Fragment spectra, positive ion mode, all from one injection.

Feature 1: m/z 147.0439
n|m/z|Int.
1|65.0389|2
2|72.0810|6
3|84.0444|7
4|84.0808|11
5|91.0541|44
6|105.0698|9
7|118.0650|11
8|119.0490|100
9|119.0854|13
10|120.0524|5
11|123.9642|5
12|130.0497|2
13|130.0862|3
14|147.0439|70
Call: Mass differences fit CO to 119.0490. Low-mass fragments fit 91.0541 C7H7+, 84.0808 C5H10N+, 84.0444 C4H6NO+, 72.0810 C4H10N+. Commonly read as 91.0541 (benzyl or tropylium), though other structures fit. Formula: undetermined. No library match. RT = 136 s

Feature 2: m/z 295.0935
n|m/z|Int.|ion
1|84.0444|5|C4H6NO+
2|84.0809|2|
3|108.0556|11|C5H6N3+ (C9H5N3O2 lost)
4|120.0443|79|C7H6NO+ (C7H5N5O lost)
5|120.0807|18|
6|121.0478|3|
7|166.0863|8|
8|176.0566|100|C7H6N5O+ (C7H5NO lost)
9|177.0612|3|
10|295.0932|99|precursor
Call: Composition C14H11N6O2+; not identified further. Likely class: Pteridines and derivatives. RT = 130 s.
Structure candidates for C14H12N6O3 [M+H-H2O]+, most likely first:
  0.30 Pteroic acid, Nc1nc(O)c2nc(CNc3ccc(C(=O)O)cc3)cnc2n1
  0.70 other

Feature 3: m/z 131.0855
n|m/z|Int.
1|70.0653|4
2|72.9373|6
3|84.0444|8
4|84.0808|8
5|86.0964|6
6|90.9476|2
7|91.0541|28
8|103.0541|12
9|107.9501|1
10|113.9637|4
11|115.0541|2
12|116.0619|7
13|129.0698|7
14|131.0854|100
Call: Mass differences fit C2H4 to 103.0541. Low-mass fragments fit 129.0698 C10H9+, 115.0541 C9H7+, 103.0541 C8H7+, 91.0541 C7H7+. Commonly read as 91.0541 (benzyl or tropylium), though other structures fit. Formula: undetermined. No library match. RT = 132 s

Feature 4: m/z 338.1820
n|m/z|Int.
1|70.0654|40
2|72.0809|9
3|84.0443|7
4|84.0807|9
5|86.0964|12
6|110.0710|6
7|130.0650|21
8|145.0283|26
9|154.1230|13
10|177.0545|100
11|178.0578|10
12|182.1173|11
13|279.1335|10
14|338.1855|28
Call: Low-mass fragments fit 154.1230 C9H16NO+, 130.0650 C9H8N+, 110.0710 C5H8N3+, 86.0964 C5H12N+, 84.0807 C5H10N+, 84.0443 C4H6NO+, 72.0809 C4H10N+, 70.0654 C4H8N+. Commonly read as 130.0650 (indole methylene), 70.0654 (proline immonium), though other structures fit. Formula candidates: C15H24N5O4+ (score 0.44, explains 93%). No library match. RT = 134 s

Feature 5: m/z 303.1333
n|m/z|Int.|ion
1|70.0654|77|C4H8N+
2|84.0808|4|C5H10N+
3|86.0964|6|C5H12N+
4|137.0594|4|C8H9O2+ (C8H10N2O2 lost)
5|144.1017|4|C7H14NO2+ (C9H5NO2 lost)
6|188.0703|5|C11H10NO2+ (C5H9NO2 lost)
7|195.0915|78|C13H11N2+ (C3H8O4 lost)
8|196.0943|4|
9|207.0914|9|C14H11N2+ (C2H8O4 lost)
10|225.1022|4|C14H13N2O+ (C2H6O3 lost)
11|243.1702|12|
12|285.1228|100|C16H17N2O3+ (H2O lost)
13|286.1264|5|
14|303.1329|60|precursor
Call: Tentatively Aspergillspin B, OCC(O)C(O)CC(O)c1nccc2c1[nH]c1ccccc12 (C16H18N2O4, [M+H]+). RT = 124 s.
Structure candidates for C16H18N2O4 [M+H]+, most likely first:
  0.52 Aspergillspin B, OCC(O)C(O)CC(O)c1nccc2c1[nH]c1ccccc12
  0.48 other

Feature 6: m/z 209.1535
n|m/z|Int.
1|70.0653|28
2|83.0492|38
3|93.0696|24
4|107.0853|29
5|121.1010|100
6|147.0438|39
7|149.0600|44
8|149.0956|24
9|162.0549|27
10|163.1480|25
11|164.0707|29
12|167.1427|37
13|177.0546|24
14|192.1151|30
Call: Mass differences fit C2H2O to 167.1427, CH2O2 to 163.1480. Low-mass fragments fit 167.1427 C11H19O+, 163.1480 C12H19+, 121.1010 C9H13+, 107.0853 C8H11+, 93.0696 C7H9+, 83.0492 C5H7O+. Formula: undetermined. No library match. RT = 120 s

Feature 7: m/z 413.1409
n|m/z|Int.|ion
1|70.0654|30|C4H8N+
2|72.0809|5|C4H10N+
3|84.0807|11|C5H10N+
4|86.0964|10|C5H12N+
5|120.0652|18|C4H10NO3+ (*NC(C(=O)O)C(C)O)
6|136.0616|100|C5H6N5+ protonated adenine
7|147.0438|4|C9H7O2+
8|162.0409|96|C6H4N5O+
9|184.0733|17|
10|203.0516|16|
11|204.0996|9|
12|250.1041|5|
13|268.1047|4|
14|281.0984|58|
Call: Likely N6-Threonylcarbamoyladenosine, CC(O)C(NC(=O)Nc1ncnc2c1ncn2C1OC(CO)C(O)C1O)C(=O)O (C15H20N6O8, [M+H]+). Likely class: Purine nucleosides. RT = 120 s.
Structure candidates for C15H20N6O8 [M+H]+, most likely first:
  0.73 N6-Threonylcarbamoyladenosine, CC(O)C(NC(=O)Nc1ncnc2c1ncn2C1OC(CO)C(O)C1O)C(=O)O
  0.27 other

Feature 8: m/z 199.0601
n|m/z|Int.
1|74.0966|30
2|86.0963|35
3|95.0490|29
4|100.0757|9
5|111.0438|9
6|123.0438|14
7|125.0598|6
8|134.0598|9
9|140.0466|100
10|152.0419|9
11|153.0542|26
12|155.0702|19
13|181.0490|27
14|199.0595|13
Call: Mass differences fit H2O to 181.0490, CO2 to 155.0702, CH2O2 to 153.0542. Low-mass fragments fit 155.0702 C8H11O3+, 153.0542 C8H9O3+, 125.0598 C7H9O2+, 123.0438 C7H7O2+, 111.0438 C6H7O2+, 95.0490 C6H7O+. Formula: undetermined. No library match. RT = 124 s

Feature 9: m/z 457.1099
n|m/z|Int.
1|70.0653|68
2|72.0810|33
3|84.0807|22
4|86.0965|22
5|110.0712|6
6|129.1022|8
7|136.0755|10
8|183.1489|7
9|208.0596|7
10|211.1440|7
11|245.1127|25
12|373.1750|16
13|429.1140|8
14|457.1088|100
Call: Low-mass fragments fit 136.0755 C8H10NO+, 129.1022 C6H13N2O+, 110.0712 C5H8N3+, 86.0965 C5H12N+, 84.0807 C5H10N+, 72.0810 C4H10N+, 70.0653 C4H8N+. Commonly read as 86.0965 (leucine or isoleucine immonium), 84.0807 (lysine or pipecolate immonium), 70.0653 (proline immonium), though other structures fit. Formula: undetermined. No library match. RT = 121 s

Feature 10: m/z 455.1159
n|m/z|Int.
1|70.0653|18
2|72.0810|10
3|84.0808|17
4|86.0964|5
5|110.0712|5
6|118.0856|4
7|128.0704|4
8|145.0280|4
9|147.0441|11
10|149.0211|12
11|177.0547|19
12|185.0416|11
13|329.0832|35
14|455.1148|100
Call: Low-mass fragments fit 128.0704 C6H10NO2+, 118.0856 C5H12NO2+, 110.0712 C5H8N3+, 86.0964 C5H12N+, 84.0808 C5H10N+, 72.0810 C4H10N+, 70.0653 C4H8N+. Commonly read as 84.0808 (lysine or pipecolate immonium), 70.0653 (proline immonium), though other structures fit. Formula: undetermined. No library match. RT = 122 s

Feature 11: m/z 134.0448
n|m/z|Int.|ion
1|61.0110|2|
2|74.0238|100|C2H4NO2+ (C2H4O2 lost)
3|79.0544|6|
4|87.0262|4|
5|88.0393|60|C3H6NO2+ (CH2O2 lost)
6|91.0542|6|
7|105.0698|20|
8|106.0732|2|
9|107.0490|2|
10|107.0854|2|
11|112.0214|3|
12|116.0341|6|C4H6NO3+ (H2O lost)
13|123.0789|6|
14|134.0448|4|precursor
Call: Likely Aspartic acid, NC(CC(=O)O)C(=O)O (C4H7NO4, [M+H]+). Likely class: Carboxylic acids and derivatives. RT = 129 s.
Structure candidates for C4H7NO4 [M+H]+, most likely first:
  0.80 Aspartic acid, NC(CC(=O)O)C(=O)O
  0.03 2-acetyloxy-2-aminoacetic acid, CC(=O)OC(N)C(=O)O
  0.17 other

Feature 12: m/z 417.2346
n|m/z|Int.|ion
1|60.0560|18|
2|70.0654|46|C4H8N+
3|72.0811|15|C4H10N+
4|84.0809|18|C5H10N+
5|86.0965|57|C5H12N+
6|116.0705|20|C5H10NO2+
7|130.0973|15|C5H12N3O+
8|158.0922|15|C6H12N3O2+
9|170.0811|12|C8H12NO3+
10|172.0607|22|C7H10NO4+
11|175.1189|76|C6H15N4O2+
12|255.0649|100|
13|256.0677|12|
14|417.2343|59|precursor
Call: Ion formula probably C18H33N4O7+. The call may need more than this one scan. RT = 130 s

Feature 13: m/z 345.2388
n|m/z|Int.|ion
1|70.0654|27|C4H8N+
2|72.0810|31|C4H10N+
3|84.0808|100|C5H10N+
4|86.0964|23|C5H12N+
5|110.0711|8|
6|129.1021|8|C6H13N2O+
7|130.0861|75|C6H12NO2+
8|132.1018|14|C6H14NO2+
9|147.1129|7|C6H15N2O2+ (C11H18O3 lost)
10|186.1235|13|
11|198.1485|7|C11H20NO2+ (C6H13NO3 lost)
12|216.1599|10|C11H22NO3+ (C6H11NO2 lost)
13|282.2058|21|C16H28NO3+ (CH5NO2 lost)
14|345.2383|66|precursor
Call: Likely formula C17H32N2O5 ([M+H]+, ion C17H33N2O5+). This scan alone may not settle the call. RT = 125 s.
Structure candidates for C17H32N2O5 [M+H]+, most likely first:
  0.11 NCCCCC(NC(=O)CCCCCCCCCC(=O)O)C(=O)O (in silico)
  0.89 other

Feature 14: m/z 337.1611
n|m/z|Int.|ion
1|60.0560|8|
2|70.0654|16|C4H8N+
3|72.0812|4|C4H10N+
4|84.0811|4|C5H10N+
5|86.0351|13|
6|86.0967|5|C5H12N+
7|130.0650|10|C9H8N+
8|146.0602|12|C9H8NO+ (C5H13N5O3 lost)
9|147.0637|4|
10|154.1230|5|C9H16NO+ (C5H5N5O3 lost)
11|234.1235|100|C12H16N3O2+ (C2H5N3O2 lost)
12|235.1273|8|
13|276.1342|5|
14|318.1893|7|
Call: Ion formula probably C14H21N6O4+. This ion alone may not settle the call. RT = 123 s

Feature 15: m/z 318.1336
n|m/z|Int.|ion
1|70.0655|14|C4H8N+
2|84.0808|74|C5H10N+
3|86.0236|46|C3H4NO2+
4|86.0965|37|C5H12N+
5|129.1021|35|
6|130.0497|19|C5H8NO3+ (C12H12O2 lost)
7|130.0862|21|C6H12NO2+ (C11H8O3 lost)
8|132.0290|100|C4H6NO4+ (C13H14O lost)
9|146.0600|39|C9H8NO+ (C8H12O4 lost)
10|188.0702|35|C11H10NO2+ (C6H10O3 lost)
11|192.1017|12|C11H14NO2+ (C6H6O3 lost)
12|254.1386|20|
13|272.1505|21|
14|300.1216|29|
Call: Ion formula probably C17H20NO5+. This scan alone may not settle the call. RT = 134 s

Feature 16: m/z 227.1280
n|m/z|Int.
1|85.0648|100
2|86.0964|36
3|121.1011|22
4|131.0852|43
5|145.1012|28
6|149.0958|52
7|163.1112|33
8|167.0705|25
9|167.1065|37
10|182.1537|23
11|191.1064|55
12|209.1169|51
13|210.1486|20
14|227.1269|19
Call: Mass differences fit H2O to 209.1169, 2 H2O to 191.1064, C2H4O2 to 167.1065, CH2O2 + H2O to 163.1112. Low-mass fragments fit 167.0705 C9H11O3+, 149.0958 C10H13O+, 121.1011 C9H13+, 86.0964 C5H12N+, 85.0648 C5H9O+. Commonly read as 86.0964 (leucine or isoleucine immonium), though other structures fit. Formula: undetermined. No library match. RT = 133 s

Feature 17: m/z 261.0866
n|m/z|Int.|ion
1|84.0809|17|
2|86.0966|19|
3|120.0807|11|C8H10N+ (C5H3NO4 lost)
4|125.0964|19|
5|130.0650|59|C9H8N+ (C4H5NO4 lost)
6|146.0598|11|C9H8NO+ (C4H5NO3 lost)
7|157.0760|38|C10H9N2+ (C3H4O4 lost)
8|158.0600|100|C10H8NO+ (C3H5NO3 lost)
9|172.0390|29|C10H6NO2+ (C3H7NO2 lost)
10|175.0865|15|C10H11N2O+ (C3H2O3 lost)
11|196.1328|39|
12|201.0656|22|C11H9N2O2+ (C2H4O2 lost)
13|243.0756|14|C13H11N2O3+ (H2O lost)
14|261.0886|31|precursor
Call: Likely formula C13H12N2O4 ([M+H]+, ion C13H13N2O4+). RT = 123 s

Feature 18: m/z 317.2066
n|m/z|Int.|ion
1|84.0808|100|C5H10N+
2|86.0236|28|C3H4NO2+
3|86.0963|35|C5H12N+
4|129.1021|50|C6H13N2O+ (C9H16O4 lost)
5|130.0499|37|C5H8NO3+ (C10H21NO2 lost)
6|130.0859|22|C6H12NO2+ (C9H17NO3 lost)
7|132.0290|63|C4H6NO4+ (C11H23NO lost)
8|146.0598|61|C9H8NO+ (C6H21NO4 lost)
9|159.0918|19|C10H11N2+ (C5H18O5 lost)
10|188.0704|68|
11|243.1127|17|
12|254.1387|24|C13H20NO4+ (C2H9NO lost)
13|271.1072|44|
14|317.2104|44|precursor
Call: Likely formula C15H28N2O5 ([M+H]+, ion C15H29N2O5+). RT = 134 s.
Structure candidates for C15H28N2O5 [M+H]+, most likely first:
  0.13 9-[[(1S)-5-amino-1-carboxypentyl]amino]-9-oxononanoic acid, NCCCCC(NC(=O)CCCCCCCC(=O)O)C(=O)O (in silico)
  0.87 other

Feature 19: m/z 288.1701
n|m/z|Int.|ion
1|60.0812|53|C3H10N+
2|86.0965|7|C5H12N+
3|127.0391|5|
4|130.0648|8|C9H8N+ (C7H14N2O2 lost)
5|156.0807|50|C11H10N+ (C5H12N2O2 lost)
6|157.0746|6|
7|158.0600|8|C10H8NO+ (C6H14N2O lost)
8|168.0807|21|C12H10N+ (C4H12N2O2 lost)
9|175.0864|5|C10H11N2O+ (C6H11NO lost)
10|177.0540|6|
11|183.0915|39|C12H11N2+ (C4H11NO2 lost)
12|229.0970|100|C13H13N2O2+ (C3H9N lost)
13|230.0995|7|
14|288.1702|21|precursor
Call: Ion formula probably C16H22N3O2+. RT = 125 s.
Structure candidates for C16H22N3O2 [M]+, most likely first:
  0.20 C[N+](C)(C)CC1NC(C(=O)O)Cc2c1[nH]c1ccccc21 (in silico)
  0.80 other

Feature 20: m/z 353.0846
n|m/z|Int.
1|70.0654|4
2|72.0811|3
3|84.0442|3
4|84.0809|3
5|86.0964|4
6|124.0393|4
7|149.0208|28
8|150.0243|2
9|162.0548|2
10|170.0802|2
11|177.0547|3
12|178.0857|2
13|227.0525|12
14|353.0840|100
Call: Low-mass fragments fit 124.0393 C6H6NO2+, 86.0964 C5H12N+, 84.0809 C5H10N+, 84.0442 C4H6NO+, 72.0811 C4H10N+, 70.0654 C4H8N+. Formula: undetermined. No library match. RT = 132 s

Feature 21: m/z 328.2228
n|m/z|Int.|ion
1|70.0654|100|C4H8N+
2|72.0810|13|C4H10N+
3|84.0808|3|
4|86.0964|26|C5H12N+
5|89.0597|14|
6|133.0852|4|
7|169.1330|5|C9H17N2O+ (C7H13NO3 lost)
8|183.1491|37|C10H19N2O+ (C6H11NO3 lost)
9|197.1285|5|C10H17N2O2+ (C6H13NO2 lost)
10|211.1439|13|C11H19N2O2+ (C5H11NO2 lost)
11|215.1389|35|C10H19N2O3+ (C6H11NO lost)
12|229.1546|27|C11H21N2O3+ (C5H9NO lost)
13|231.1705|3|
14|328.2234|8|precursor
Call: Tentatively CCC(C)C(NC(=O)C1CCCN1C(=O)C(N)C(C)C)C(=O)O or a related isomer (C16H29N3O4, [M+H]+). RT = 135 s.
Structure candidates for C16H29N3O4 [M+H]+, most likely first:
  0.28 Ile-Pro-Val, CCC(C)C(N)C(=O)N1CCCC1C(=O)NC(C(=O)O)C(C)C
  0.10 Leu-Pro-Val, CC(C)CC(N)C(=O)N1CCCC1C(=O)NC(C(=O)O)C(C)C
  0.03 CCC(C)C(NC(=O)C1CCCN1C(=O)C(N)C(C)C)C(=O)O
  0.59 other

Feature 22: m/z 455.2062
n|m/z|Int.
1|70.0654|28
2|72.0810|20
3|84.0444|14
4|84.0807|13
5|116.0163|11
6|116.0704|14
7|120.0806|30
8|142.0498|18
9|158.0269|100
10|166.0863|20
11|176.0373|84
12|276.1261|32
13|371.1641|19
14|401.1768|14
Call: Low-mass fragments fit 166.0863 C9H12NO2+, 142.0498 C6H8NO3+, 120.0806 C8H10N+, 116.0704 C5H10NO2+, 84.0807 C5H10N+, 84.0444 C4H6NO+, 72.0810 C4H10N+, 70.0654 C4H8N+. Commonly read as 120.0806 (phenylalanine immonium), 70.0654 (proline immonium), though other structures fit. Formula: undetermined. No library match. RT = 133 s

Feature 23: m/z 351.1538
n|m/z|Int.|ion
1|70.0654|15|C4H8N+
2|84.0809|12|C5H10N+
3|86.0965|11|C5H12N+
4|112.0755|23|C6H10NO+
5|120.0807|89|C8H10N+
6|136.0617|14|
7|140.0705|100|C7H10NO2+
8|166.0861|65|C9H12NO2+ (C8H11NO4 lost)
9|177.0545|24|C10H9O3+ (C7H14N2O3 lost)
10|186.0759|28|C8H12NO4+ (C9H11NO2 lost)
11|186.0916|9|C12H12NO+ (C5H11NO5 lost)
12|220.1191|27|
13|232.0968|19|C13H14NO3+ (C4H9NO3 lost)
14|278.1015|20|C14H16NO5+ (C3H7NO lost)
Call: Likely formula C17H22N2O6 ([M+H]+, ion C17H23N2O6+). RT = 127 s.
Structure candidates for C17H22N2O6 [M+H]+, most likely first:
  0.15 CCC(=O)NC(CCC(=O)NC(Cc1ccccc1)C(=O)O)C(=O)O (in silico)
  0.85 other

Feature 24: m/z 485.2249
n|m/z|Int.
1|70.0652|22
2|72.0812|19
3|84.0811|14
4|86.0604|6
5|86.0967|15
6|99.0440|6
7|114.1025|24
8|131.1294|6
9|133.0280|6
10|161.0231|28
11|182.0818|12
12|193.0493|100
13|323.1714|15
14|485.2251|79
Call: Mass differences fit C6H10O5 to 323.1714. Low-mass fragments fit 131.1294 C5H15N4+, 114.1025 C5H12N3+, 99.0440 C5H7O2+, 86.0967 C5H12N+, 86.0604 C4H8NO+, 84.0811 C5H10N+, 72.0812 C4H10N+, 70.0652 C4H8N+. Commonly read as 70.0652 (proline immonium), though other structures fit. Formula: undetermined. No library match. RT = 121 s

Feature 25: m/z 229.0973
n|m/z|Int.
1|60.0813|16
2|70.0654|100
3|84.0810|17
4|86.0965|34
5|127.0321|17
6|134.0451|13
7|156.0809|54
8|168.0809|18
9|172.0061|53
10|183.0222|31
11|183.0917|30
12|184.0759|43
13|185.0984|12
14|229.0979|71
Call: Mass differences fit CH3NO to 184.0759, CH2O2 to 183.0917. Low-mass fragments fit 156.0809 C11H10N+, 70.0654 C4H8N+, 60.0813 C3H10N+. Commonly read as 70.0654 (proline immonium), though other structures fit. Formula: undetermined. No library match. RT = 124 s

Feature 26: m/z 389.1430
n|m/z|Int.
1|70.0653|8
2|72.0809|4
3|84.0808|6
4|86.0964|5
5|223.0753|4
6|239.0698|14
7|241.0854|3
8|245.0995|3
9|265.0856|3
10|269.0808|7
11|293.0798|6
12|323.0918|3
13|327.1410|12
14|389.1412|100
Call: Low-mass fragments fit 86.0964 C5H12N+, 84.0808 C5H10N+, 72.0809 C4H10N+, 70.0653 C4H8N+. Commonly read as 86.0964 (leucine or isoleucine immonium), 84.0808 (lysine or pipecolate immonium), 70.0653 (proline immonium), though other structures fit. Formula: undetermined. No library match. RT = 125 s

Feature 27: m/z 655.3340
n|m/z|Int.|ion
1|84.0807|7|C5H10N+
2|98.0964|8|C6H12N+
3|100.0757|10|C5H10NO+
4|112.1120|14|C7H14N+
5|119.0490|23|C8H7O+
6|120.0572|17|C8H8O+•
7|129.1386|9|C7H17N2+
8|155.1178|41|C8H15N2O+
9|229.2021|11|C11H25N4O+
10|251.0701|14|C16H11O3+
11|265.0855|100|C17H13O3+
12|266.0886|11|
13|493.2815|13|C28H37N4O4+ (C6H10O5 lost)
14|655.3339|24|precursor
Call: Likely formula C34H46N4O9 ([M+H]+, ion C34H47N4O9+). RT = 127 s

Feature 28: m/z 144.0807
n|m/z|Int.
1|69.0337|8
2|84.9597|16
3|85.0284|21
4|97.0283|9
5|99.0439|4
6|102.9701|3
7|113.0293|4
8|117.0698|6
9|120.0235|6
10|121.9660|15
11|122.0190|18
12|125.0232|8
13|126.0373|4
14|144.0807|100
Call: Ion formula probably C10H10N+. The call may need more than this one scan. RT = 133 s

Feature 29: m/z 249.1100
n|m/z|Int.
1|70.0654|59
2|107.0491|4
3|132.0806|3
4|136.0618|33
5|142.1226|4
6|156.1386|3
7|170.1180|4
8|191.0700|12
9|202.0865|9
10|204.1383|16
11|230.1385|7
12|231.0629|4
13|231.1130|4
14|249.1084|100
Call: Low-mass fragments fit 170.1180 C9H16NO2+, 142.1226 C8H16NO+, 136.0618 C5H6N5+, 132.0806 C9H10N+, 107.0491 C7H7O+, 70.0654 C4H8N+. Commonly read as 136.0618 (protonated adenine), 70.0654 (proline immonium), though other structures fit. Formula: undetermined. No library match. RT = 129 s

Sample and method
Source given for the study: C57BL/6N
Acquired on: Q Exactive
Preparation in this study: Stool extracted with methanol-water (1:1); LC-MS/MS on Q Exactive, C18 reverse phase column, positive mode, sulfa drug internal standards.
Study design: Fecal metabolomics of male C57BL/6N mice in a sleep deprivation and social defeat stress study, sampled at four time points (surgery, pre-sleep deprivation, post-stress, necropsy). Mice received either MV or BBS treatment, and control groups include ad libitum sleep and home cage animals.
Extract: methanol-water (1:1)
Method: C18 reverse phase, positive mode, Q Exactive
Latitude and longitude as deposited: 42.06 N, 87.67 W
Material: control food
Time: surgery
Project: ONR Primary - Stool
